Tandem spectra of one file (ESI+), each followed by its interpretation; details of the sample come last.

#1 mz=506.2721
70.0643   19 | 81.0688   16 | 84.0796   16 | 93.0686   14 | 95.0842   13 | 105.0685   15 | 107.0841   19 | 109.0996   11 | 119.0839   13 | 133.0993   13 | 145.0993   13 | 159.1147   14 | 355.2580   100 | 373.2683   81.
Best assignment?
Small ions: 84.0796 C5H10N+, 70.0643 C4H8N+. Formula candidates: C25H41NNaO8+ (100% of fragment height). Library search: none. Elutes at 6.6 min.

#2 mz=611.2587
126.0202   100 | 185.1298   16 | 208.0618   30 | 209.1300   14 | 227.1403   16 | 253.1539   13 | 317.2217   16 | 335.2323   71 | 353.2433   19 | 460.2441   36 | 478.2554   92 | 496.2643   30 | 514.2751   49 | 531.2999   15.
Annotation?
Mass differences fit SO3 to 531.2999. Formula: undetermined. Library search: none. Elutes at 6.6 min.

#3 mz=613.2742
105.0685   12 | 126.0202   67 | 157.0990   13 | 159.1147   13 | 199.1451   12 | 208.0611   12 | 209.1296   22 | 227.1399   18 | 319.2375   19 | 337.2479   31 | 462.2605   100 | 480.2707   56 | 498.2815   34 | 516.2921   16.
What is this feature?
Tentative composition C26H47N2O10S2+. What was isolated is the M+2 isotope of that ion. Elutes at 6.6 min.

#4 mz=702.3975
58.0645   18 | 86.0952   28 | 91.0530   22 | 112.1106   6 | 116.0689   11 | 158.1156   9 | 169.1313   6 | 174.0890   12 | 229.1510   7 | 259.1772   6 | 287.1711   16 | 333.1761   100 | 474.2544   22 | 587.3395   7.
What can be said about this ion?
Small ions: 86.0952 C5H12N+, 58.0645 C3H8N+. Formula: undetermined. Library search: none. Elutes at 6.6 min.

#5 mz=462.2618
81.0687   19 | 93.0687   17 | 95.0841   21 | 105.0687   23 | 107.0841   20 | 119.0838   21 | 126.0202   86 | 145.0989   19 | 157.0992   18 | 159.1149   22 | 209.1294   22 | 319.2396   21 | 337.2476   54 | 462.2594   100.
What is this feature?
Formula candidates: C20H42NNaO7P+ (96% of fragment height). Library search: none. Elutes at 6.6 min.

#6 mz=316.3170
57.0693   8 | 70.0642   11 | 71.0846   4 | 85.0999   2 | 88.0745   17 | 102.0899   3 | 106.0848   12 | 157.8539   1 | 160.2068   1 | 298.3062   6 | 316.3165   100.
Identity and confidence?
Mass differences fit H2O to 298.3062. Small ions: 88.0745 C4H10NO+, 85.0999 C6H13+, 71.0846 C5H11+, 70.0642 C4H8N+, 57.0693 C4H9+. Formula: undetermined. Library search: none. Elutes at 6.6 min.

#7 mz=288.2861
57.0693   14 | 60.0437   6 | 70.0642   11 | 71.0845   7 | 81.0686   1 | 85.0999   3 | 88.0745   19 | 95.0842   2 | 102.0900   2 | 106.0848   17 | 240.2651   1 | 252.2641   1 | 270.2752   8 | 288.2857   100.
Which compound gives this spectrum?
Mass differences fit H2O to 270.2752. Small ions: 88.0745 C4H10NO+, 85.0999 C6H13+, 71.0845 C5H11+, 70.0642 C4H8N+, 60.0437 C2H6NO+, 57.0693 C4H9+. Formula: undetermined. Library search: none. Elutes at 6.6 min.

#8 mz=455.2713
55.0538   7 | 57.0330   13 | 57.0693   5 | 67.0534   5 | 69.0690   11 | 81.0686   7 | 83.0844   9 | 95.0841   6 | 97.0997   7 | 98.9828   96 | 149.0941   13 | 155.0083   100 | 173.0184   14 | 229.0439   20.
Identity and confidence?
Small ions: 83.0844 C6H11+, 69.0690 C5H9+, 57.0693 C4H9+, 57.0330 C3H5O+, 55.0538 C4H7+. Formula: undetermined. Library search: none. Elutes at 6.6 min.

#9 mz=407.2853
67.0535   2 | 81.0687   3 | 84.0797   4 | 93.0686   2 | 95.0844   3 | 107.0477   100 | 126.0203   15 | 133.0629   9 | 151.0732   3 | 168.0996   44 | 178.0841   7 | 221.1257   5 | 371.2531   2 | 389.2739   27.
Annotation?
Mass differences fit H2O to 389.2739. Formula candidates: C22H39N4OS+ (91% of fragment height). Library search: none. Elutes at 6.6 min.

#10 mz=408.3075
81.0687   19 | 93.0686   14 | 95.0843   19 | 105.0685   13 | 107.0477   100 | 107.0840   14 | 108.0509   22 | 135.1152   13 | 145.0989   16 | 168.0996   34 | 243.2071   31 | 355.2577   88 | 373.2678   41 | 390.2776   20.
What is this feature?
Probably CAR 15:0, C22H43NO4, as [M+Na]+. Another ion of the same compound would help confirm this. Elutes at 6.6 min.
Assigned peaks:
  168.0996: C7H15NNaO2+
  107.0477: C5H8NaO+

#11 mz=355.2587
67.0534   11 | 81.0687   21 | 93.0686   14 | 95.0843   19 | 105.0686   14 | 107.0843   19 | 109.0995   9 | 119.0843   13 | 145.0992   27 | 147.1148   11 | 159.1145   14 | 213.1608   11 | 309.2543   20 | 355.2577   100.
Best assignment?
Mass differences fit CH2O2 to 309.2543. Formula: undetermined. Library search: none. Elutes at 6.6 min.

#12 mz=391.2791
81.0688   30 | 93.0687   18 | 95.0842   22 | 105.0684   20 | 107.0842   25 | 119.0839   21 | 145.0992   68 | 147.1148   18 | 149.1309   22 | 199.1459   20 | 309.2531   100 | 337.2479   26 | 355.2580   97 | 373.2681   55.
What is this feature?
Mass differences fit H2O to 373.2681, 2 H2O to 355.2580, 3 H2O to 337.2479. Formula: undetermined. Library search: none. Elutes at 6.6 min.

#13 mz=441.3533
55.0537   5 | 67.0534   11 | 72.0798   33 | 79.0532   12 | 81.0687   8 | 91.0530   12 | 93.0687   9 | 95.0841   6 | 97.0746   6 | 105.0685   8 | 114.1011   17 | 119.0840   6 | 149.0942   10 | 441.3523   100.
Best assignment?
Small ions: 72.0798 C4H10N+, 55.0537 C4H7+. Formula: undetermined. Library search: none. Elutes at 6.7 min.

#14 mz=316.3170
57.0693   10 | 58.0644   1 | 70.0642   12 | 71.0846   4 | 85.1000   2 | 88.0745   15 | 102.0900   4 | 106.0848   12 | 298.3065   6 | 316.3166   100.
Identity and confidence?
Mass differences fit H2O to 298.3065. Small ions: 88.0745 C4H10NO+, 85.1000 C6H13+, 71.0846 C5H11+, 70.0642 C4H8N+, 57.0693 C4H9+. Formula: undetermined. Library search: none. Elutes at 6.7 min.

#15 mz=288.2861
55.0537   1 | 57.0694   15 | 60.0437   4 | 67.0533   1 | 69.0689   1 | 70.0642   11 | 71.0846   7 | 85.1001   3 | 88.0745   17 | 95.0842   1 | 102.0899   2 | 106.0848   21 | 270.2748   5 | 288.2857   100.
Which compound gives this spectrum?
Mass differences fit H2O to 270.2748. Small ions: 88.0745 C4H10NO+, 85.1001 C6H13+, 71.0846 C5H11+, 70.0642 C4H8N+, 69.0689 C5H9+, 60.0437 C2H6NO+, 57.0694 C4H9+, 55.0537 C4H7+. Formula: undetermined. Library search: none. Elutes at 6.7 min.

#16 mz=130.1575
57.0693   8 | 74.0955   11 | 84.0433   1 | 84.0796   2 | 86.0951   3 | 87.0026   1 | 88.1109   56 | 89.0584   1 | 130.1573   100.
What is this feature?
Mass differences fit C3H6 to 88.1109, C4H8 to 74.0955. Small ions: 88.1109 C5H14N+, 74.0955 C4H12N+, 57.0693 C4H9+. Formula: undetermined. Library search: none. Elutes at 6.7 min.

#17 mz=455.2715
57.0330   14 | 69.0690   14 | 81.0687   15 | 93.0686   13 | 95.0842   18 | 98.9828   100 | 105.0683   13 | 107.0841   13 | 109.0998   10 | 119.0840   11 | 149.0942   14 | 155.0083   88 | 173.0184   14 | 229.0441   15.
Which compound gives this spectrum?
Small ions: 69.0690 C5H9+, 57.0330 C3H5O+. Formula: undetermined. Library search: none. Elutes at 6.7 min.

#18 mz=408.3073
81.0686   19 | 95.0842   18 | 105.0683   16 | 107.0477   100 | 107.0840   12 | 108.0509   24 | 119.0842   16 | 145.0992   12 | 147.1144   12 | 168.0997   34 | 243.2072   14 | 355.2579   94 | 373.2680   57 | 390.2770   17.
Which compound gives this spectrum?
A weak lead: CAR 15:0, C22H43NO4, [M+Na]+. Another ion of the same compound would help confirm this. Elutes at 6.7 min.
Assigned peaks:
  168.0997: C7H15NNaO2+
  107.0477: C5H8NaO+

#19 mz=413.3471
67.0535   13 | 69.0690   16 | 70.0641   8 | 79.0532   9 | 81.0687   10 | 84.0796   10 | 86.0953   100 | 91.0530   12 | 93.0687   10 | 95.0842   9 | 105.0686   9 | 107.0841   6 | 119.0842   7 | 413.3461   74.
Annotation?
Formula candidates: C22H45N4O3+ (71% of fragment height). Top candidate: [M+H]+ of C22H44N4O3. Under C22H45N4O3+: fragment formulas: 105.0686 C8H9+, 95.0842 C7H11+, 93.0687 C7H9+, 91.0530 C7H7+, 86.0953 C5H12N+, 84.0796 C5H10N+, 81.0687 C6H9+, 79.0532 C6H7+, 70.0641 C4H8N+, 69.0690 C5H9+, 67.0535 C5H7+. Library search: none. Elutes at 6.7 min.

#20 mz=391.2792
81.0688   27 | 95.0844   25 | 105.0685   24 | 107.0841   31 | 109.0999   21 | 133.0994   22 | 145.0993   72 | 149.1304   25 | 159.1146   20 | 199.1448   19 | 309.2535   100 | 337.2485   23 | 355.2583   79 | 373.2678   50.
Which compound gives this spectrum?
Mass differences fit H2O to 373.2678, 2 H2O to 355.2583, 3 H2O to 337.2485. Formula: undetermined. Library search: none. Elutes at 6.7 min.

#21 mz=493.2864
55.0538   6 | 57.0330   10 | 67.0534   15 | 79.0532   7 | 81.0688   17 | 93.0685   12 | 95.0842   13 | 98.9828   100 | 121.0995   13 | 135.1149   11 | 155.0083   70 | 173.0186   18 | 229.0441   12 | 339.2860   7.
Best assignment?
Small ions: 57.0330 C3H5O+, 55.0538 C4H7+. Formula: undetermined. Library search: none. Elutes at 6.7 min.

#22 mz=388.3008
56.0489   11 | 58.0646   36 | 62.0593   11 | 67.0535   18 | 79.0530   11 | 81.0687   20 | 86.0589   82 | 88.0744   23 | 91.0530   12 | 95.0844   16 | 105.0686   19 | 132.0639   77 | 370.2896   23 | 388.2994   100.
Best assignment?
Mass differences fit H2O to 370.2896. Small ions: 88.0744 C4H10NO+, 86.0589 C4H8NO+, 62.0593 C2H8NO+, 58.0646 C3H8N+, 56.0489 C3H6N+. Formula: undetermined. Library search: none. Elutes at 6.7 min.

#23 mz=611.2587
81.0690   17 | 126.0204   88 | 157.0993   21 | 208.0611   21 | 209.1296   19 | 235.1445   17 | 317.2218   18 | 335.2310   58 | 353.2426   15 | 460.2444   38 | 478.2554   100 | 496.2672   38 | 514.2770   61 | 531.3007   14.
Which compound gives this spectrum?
Mass differences fit SO3 to 531.3007. Formula: undetermined. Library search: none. Elutes at 6.7 min.

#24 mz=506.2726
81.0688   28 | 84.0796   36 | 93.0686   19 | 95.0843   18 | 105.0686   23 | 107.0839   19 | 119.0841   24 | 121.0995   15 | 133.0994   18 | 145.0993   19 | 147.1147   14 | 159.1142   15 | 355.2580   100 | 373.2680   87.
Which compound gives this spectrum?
Small ions: 84.0796 C5H10N+. Formula: undetermined. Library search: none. Elutes at 6.7 min.

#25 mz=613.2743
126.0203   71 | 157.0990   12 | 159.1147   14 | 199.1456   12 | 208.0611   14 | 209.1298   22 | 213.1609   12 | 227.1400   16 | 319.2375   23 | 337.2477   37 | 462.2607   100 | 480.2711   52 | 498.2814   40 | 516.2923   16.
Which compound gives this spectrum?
Tentative composition C26H47N2O10S2+. What was isolated is the M+2 isotope of that ion. Elutes at 6.7 min.

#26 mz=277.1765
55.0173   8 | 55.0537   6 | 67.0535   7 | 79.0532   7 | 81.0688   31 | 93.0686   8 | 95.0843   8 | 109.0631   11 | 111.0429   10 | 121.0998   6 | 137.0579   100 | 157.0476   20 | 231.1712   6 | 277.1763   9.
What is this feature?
Small ions: 55.0537 C4H7+, 55.0173 C3H3O+. Formula: undetermined. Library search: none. Elutes at 6.7 min.

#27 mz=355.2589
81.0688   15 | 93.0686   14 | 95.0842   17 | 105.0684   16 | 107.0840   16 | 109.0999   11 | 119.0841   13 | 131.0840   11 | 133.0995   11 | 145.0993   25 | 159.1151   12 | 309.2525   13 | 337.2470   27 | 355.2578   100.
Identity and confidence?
Mass differences fit H2O to 337.2470, CH2O2 to 309.2525. Formula: undetermined. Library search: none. Elutes at 6.7 min.

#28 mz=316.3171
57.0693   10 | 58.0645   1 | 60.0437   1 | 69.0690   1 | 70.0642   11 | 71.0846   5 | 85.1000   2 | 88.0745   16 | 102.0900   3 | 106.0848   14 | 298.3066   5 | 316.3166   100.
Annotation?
Mass differences fit H2O to 298.3066. Small ions: 88.0745 C4H10NO+, 85.1000 C6H13+, 71.0846 C5H11+, 70.0642 C4H8N+, 57.0693 C4H9+. Formula: undetermined. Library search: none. Elutes at 6.7 min.

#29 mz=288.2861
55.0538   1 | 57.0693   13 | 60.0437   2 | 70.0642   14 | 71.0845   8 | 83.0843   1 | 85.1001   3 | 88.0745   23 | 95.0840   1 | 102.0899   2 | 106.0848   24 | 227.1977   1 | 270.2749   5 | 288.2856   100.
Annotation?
Mass differences fit H2O to 270.2749. Small ions: 88.0745 C4H10NO+, 85.1001 C6H13+, 71.0845 C5H11+, 70.0642 C4H8N+, 60.0437 C2H6NO+, 57.0693 C4H9+. Formula: undetermined. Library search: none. Elutes at 6.7 min.

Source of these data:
Source: Mus musculus
MS platform: Q Exactive
This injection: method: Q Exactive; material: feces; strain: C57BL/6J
Data set: Hyperglycemic Gut Antibiotic Resilience
Tags: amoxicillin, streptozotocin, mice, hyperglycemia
